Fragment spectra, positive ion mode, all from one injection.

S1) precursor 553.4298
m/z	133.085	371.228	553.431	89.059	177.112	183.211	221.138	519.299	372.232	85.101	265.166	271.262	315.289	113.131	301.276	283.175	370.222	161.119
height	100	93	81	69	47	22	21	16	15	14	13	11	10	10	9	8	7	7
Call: Likely formula C29H60O9 ([M+H]+, ion C29H61O9+). A better scan would help confirm this. (p = 0.70). Retention 6.6 min.
Fragment ions: 553.431 = C29H61O9+ precursor; 315.289 = C19H39O3+; 271.262 = C17H35O2+; 221.138 = C10H21O5+; 177.112 = C8H17O4+; 133.085 = C6H13O3+; 89.059 = C4H9O2+; 85.101 = C6H13+

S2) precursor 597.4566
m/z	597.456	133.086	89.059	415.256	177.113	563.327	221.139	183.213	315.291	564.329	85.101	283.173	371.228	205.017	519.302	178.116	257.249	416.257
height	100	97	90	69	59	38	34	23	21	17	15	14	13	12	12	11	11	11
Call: Ion formula C31H65O10+; adduct and structure open. A better scan would help confirm this. Retention 6.7 min.

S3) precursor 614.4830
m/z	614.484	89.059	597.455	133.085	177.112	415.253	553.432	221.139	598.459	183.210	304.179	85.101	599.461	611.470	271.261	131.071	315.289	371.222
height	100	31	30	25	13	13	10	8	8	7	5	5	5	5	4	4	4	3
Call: [M+NH4]+ of C31H64O10; a weak lead is CCCCCCCCCCCCCOCCOCCOCCOCCOCCOCCOCCOCCOCCO or something close to it. Likely class: Organooxygen compounds. (p = 0.51). Retention 6.7 min.
Possible structures for C31H64O10 [M+NH4]+ (probability): CCCCCCCCCCCCCOCCOCCOCCOCCOCCOCCOCCOCCOCCO, p=0.37; CC(C)CCCCCCCCCCOCCOCCOCCOCCOCCOCCOCCOCCOCCO, p=0.06; CCCCCCCCCCC(C)COCCOCCOCCOCCOCCOCCOCCOCCOCCO, p=0.04; something else, p=0.53
Fragment ions: 614.484 = C31H68NO10+ precursor; 597.455 = C31H65O10+ (loss of NH3); 415.253 = C18H39O10+; 315.289 = C19H39O3+; 183.210 = C13H27+; 177.112 = C8H17O4+; 133.085 = C6H13O3+; 89.059 = C4H9O2+; 85.101 = C6H13+

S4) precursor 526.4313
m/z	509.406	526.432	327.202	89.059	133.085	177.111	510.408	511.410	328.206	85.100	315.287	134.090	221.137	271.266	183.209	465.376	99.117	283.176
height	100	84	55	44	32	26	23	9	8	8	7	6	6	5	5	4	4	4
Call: Tentative composition C27H60NO8+. This ion alone may not settle the call. Retention 6.7 min.

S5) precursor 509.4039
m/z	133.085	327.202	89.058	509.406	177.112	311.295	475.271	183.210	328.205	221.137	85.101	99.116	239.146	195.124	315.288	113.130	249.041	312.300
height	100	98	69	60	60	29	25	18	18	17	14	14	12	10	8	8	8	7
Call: Likely formula C27H56O8 ([M+H]+, ion C27H57O8+). A better scan would help confirm this. (p = 0.70). Retention 6.7 min.
Possible structures for C27H56O8 [M+H]+ (probability): CCCCCCCCCCCCCOCCOCCOCCOCCOCCOCCOCCO, p=0.10; CC(C)CCCCCCCCCCOCCOCCOCCOCCOCCOCCOCCO, p=0.03; something else, p=0.87
Fragment ions: 509.406 = C27H57O8+ precursor; 315.288 = C19H39O3+; 183.210 = C13H27+; 99.116 = C7H15+; 85.101 = C6H13+

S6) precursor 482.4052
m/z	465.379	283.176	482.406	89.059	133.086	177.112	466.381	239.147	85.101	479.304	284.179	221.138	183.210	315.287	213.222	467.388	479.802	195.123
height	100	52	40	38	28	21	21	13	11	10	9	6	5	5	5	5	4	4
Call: Likely formula C25H52O7 ([M+NH4]+, ion C25H56NO7+). Retention 6.7 min.

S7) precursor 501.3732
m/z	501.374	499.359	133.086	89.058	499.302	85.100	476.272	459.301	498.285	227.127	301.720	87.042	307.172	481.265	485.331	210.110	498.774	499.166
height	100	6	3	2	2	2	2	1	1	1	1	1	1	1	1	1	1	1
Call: No annotation. Retention 6.7 min.

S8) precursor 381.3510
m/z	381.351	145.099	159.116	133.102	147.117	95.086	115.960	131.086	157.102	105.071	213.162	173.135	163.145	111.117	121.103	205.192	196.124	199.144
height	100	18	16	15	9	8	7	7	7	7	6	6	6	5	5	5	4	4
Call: Tentative composition C28H45+. Retention 6.7 min.

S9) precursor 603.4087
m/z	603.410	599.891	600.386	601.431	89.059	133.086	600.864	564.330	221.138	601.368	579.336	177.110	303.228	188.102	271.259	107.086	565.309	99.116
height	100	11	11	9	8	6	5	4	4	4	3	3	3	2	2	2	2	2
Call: By mass alone: 99.116 C7H15+, 89.059 C4H9O2+. Commonly read as 89.059 (polyethylene glycol unit), though other structures fit. Retention 6.8 min.

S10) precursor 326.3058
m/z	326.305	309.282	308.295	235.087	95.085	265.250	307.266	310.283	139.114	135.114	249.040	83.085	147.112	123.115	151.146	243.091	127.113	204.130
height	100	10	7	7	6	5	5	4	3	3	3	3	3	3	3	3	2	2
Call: Ion formula C20H40NO2+; adduct and structure open. Retention 6.8 min.

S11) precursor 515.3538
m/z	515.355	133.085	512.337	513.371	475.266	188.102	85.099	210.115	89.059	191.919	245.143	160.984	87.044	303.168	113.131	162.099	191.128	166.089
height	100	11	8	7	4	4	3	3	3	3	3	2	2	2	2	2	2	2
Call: Tentative composition C26H52NaO8+. This ion alone may not settle the call. Retention 6.8 min.

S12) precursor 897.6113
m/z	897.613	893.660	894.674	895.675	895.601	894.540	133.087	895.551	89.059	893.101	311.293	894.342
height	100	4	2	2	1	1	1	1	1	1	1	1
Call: Tentative composition C44H90NaO16+. This ion alone may not settle the call. Retention 6.8 min.

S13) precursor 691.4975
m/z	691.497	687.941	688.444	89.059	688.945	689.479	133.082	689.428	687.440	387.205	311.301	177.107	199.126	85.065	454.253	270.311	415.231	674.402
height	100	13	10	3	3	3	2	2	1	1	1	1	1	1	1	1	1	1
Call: By mass alone: 89.059 C4H9O2+, 85.065 C5H9O+. Commonly read as 89.059 (polyethylene glycol unit), though other structures fit. Retention 6.8 min.

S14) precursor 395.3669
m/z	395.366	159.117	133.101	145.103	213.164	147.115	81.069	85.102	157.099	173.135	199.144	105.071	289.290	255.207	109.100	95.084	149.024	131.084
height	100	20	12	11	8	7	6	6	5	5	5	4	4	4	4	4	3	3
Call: Tentative composition C29H47+. Retention 6.9 min.

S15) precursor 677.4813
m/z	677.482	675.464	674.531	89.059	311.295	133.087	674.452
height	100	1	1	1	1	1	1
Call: Ion formula C34H70NaO11+; adduct and structure open. This ion alone may not settle the call. Retention 6.9 min.

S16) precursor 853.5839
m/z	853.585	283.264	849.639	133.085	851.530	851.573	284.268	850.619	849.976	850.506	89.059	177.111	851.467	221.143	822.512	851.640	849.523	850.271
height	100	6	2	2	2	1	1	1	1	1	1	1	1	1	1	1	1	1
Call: Tentative composition C42H86NaO15+. This ion alone may not settle the call. Retention 7.0 min.

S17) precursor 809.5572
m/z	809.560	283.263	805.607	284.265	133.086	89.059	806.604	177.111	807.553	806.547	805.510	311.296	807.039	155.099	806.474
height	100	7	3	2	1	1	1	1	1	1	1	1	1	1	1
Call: Tentative composition C40H82NaO14+. This ion alone may not settle the call. (p = 0.70). Retention 7.0 min.
Fragment ions: 809.560 = C40H82NaO14+ precursor; 283.263 = C18H35O2+; 177.111 = C8H17O4+; 89.059 = C4H9O2+

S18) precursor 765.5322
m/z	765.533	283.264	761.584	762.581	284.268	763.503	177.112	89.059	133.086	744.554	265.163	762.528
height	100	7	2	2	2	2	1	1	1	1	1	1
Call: Tentative composition C38H78NaO13+. This ion alone may not settle the call. Retention 7.0 min.

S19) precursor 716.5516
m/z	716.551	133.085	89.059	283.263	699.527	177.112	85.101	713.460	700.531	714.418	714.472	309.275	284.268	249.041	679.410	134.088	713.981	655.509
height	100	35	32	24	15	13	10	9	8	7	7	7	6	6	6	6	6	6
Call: Likely formula C36H74O12 ([M+NH4]+, ion C36H78NO12+). Retention 7.0 min.

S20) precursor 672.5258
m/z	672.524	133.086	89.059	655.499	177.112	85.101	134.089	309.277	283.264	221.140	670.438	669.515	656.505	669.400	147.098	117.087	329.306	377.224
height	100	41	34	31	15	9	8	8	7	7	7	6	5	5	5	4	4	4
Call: Likely formula C34H70O11 ([M+NH4]+, ion C34H74NO11+). Likely class: Organooxygen compounds. (p = 0.75). Retention 7.1 min.
Possible structures for C34H70O11 [M+NH4]+ (probability): CCCCCCCCCCCCCCOCCOCCOCCOCCOCCOCCOCCOCCOCCOCCO, p=0.20; something else, p=0.80
Fragment ions: 672.524 = C34H74NO11+ precursor; 329.306 = C23H39N+•; 309.277 = C20H37O2+; 221.140 = C13H19NO2+•; 177.112 = C8H17O4+; 133.086 = C6H13O3+; 89.059 = C4H9O2+; 85.101 = C6H13+

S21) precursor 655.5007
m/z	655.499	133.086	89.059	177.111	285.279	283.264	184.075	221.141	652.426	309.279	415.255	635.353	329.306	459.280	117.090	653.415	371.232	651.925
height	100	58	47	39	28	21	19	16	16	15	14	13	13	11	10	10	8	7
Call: By mass alone: 133.086 C6H13O3+, 89.059 C4H9O2+. Commonly read as 133.086 (polyethylene glycol unit), 89.059 (polyethylene glycol unit), though other structures fit. Retention 7.1 min.

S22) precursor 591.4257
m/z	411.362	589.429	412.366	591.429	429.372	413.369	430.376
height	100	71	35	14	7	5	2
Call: Likely formula C35H58O7 ([M+H]+, ion C35H59O7+). Retention 7.1 min.

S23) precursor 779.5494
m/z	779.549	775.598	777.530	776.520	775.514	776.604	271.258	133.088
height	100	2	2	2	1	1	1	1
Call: Tentative composition C39H80NaO13+. This ion alone may not settle the call. Retention 7.1 min.

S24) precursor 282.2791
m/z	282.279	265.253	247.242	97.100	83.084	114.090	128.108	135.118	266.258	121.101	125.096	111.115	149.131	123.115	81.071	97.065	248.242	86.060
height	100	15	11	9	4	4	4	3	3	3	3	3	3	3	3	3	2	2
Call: Ion formula C18H36NO+; adduct and structure open. (p = 1.00). Retention 7.1 min.
Fragment ions: 282.279 = C18H36NO+ precursor; 247.242 = C18H31+ (loss of H2O + NH3); 149.131 = C11H17+; 125.096 = C8H13O+; 121.101 = C9H13+; 114.090 = C6H12NO+; 111.115 = C8H15+; 97.100 = C7H13+; 97.065 = C6H9O+; 86.060 = C4H8NO+; 83.084 = C6H11+

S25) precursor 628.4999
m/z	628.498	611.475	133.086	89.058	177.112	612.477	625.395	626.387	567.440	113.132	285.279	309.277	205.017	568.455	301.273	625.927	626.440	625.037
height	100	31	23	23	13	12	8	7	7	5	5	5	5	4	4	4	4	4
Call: Ion formula C32H70NO10+; adduct and structure open. A better scan would help confirm this. Retention 7.1 min.
